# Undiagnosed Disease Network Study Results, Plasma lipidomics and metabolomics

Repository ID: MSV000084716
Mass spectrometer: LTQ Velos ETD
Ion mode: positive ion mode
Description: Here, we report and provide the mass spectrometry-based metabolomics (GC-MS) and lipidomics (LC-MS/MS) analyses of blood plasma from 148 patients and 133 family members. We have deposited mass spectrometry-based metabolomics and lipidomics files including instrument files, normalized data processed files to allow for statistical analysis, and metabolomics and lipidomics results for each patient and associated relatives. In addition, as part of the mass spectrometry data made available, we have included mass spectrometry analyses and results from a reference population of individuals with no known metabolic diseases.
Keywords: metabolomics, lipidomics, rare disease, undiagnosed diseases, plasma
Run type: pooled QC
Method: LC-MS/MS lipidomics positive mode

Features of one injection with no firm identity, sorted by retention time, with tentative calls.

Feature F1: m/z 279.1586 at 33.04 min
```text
> 128.953  8
> 149.023  100 C8H5O3+ loss of C8H18O
> 262.181  4
```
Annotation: C16H23O4+; most likely C16H22O4 as [M+H]+. No structure assigned. Class: Benzene and substituted derivatives.
Structure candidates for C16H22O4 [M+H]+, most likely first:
  Dibutyl phthalate, CCCCOC(=O)c1ccccc1C(=O)OCCCC: 0.30
  Diisobutyl phthalate, CC(C)COC(=O)c1ccccc1C(=O)OCC(C)C: 0.11
  MEHP, CCCCC(CC)COC(=O)c1ccccc1C(=O)O: 0.07
  Octyl hydrogen phthalate, CCCCCCCCOC(=O)c1ccccc1C(=O)O: 0.05
  none of these: 0.47

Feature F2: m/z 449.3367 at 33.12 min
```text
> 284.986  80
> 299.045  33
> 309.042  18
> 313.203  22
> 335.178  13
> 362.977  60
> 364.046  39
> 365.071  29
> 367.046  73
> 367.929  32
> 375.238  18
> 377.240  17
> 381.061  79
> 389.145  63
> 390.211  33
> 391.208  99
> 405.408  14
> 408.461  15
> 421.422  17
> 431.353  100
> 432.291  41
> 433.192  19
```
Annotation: The ion is C26H45N2O4+. A better scan would help confirm this. Some main peaks are unassigned, so the spectrum may be mixed.

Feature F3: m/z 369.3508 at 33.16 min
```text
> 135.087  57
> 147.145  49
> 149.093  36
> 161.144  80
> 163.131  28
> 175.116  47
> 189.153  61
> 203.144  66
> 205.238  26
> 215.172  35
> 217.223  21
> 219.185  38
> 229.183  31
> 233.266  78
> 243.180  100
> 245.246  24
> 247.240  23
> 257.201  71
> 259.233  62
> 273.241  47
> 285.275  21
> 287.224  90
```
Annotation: The ion is C27H45+. A better scan would help confirm this. Some main peaks are unassigned, so the spectrum may be mixed.

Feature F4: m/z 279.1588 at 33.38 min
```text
> 128.954  8
> 149.023  100 C8H5O3+ loss of C8H18O
> 262.179  5
```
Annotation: C16H23O4+; most likely C16H22O4 as [M+H]+. No structure assigned. Class: Benzene and substituted derivatives.
Structure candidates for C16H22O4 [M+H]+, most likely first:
  Dibutyl phthalate, CCCCOC(=O)c1ccccc1C(=O)OCCCC: 0.30
  Diisobutyl phthalate, CC(C)COC(=O)c1ccccc1C(=O)OCC(C)C: 0.11
  MEHP, CCCCC(CC)COC(=O)c1ccccc1C(=O)O: 0.07
  Octyl hydrogen phthalate, CCCCCCCCOC(=O)c1ccccc1C(=O)O: 0.05
  none of these: 0.47

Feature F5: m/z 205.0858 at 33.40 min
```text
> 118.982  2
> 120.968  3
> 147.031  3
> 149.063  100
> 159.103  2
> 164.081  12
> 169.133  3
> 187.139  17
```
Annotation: Tentative composition C12H13O3+. A better scan would help confirm this. Some main peaks are unassigned, so the spectrum may be mixed.

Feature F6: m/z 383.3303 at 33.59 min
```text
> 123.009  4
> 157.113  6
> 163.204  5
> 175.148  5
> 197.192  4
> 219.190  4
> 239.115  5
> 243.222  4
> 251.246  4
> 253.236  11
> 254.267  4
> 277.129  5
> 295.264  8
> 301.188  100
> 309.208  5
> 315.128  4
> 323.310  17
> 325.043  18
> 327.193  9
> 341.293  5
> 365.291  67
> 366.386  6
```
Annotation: Tentative composition C27H43O+. A better scan would help confirm this. Some main peaks are unassigned, so the spectrum may be mixed.

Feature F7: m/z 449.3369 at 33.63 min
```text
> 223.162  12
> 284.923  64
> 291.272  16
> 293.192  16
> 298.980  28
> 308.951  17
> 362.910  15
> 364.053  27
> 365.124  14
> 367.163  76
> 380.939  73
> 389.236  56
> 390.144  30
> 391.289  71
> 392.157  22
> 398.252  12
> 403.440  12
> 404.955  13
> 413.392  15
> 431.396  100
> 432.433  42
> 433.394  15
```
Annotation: Tentative composition C26H45N2O4+. A better scan would help confirm this. Some main peaks are unassigned, so the spectrum may be mixed.

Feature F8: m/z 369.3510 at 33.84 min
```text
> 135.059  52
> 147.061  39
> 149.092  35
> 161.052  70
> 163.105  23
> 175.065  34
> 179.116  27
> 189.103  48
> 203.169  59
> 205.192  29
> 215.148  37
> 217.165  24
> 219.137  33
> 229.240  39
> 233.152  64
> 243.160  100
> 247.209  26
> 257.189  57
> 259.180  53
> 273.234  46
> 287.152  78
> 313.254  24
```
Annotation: The ion is C27H45+. A better scan would help confirm this. Some main peaks are unassigned, so the spectrum may be mixed.

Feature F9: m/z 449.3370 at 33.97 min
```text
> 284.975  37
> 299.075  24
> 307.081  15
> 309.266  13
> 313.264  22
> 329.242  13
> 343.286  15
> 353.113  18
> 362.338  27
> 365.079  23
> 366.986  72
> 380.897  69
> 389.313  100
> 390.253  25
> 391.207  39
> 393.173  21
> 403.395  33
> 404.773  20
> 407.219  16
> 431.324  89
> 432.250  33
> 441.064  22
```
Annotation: Tentative composition C26H45N2O4+. A better scan would help confirm this. Some main peaks are unassigned, so the spectrum may be mixed.
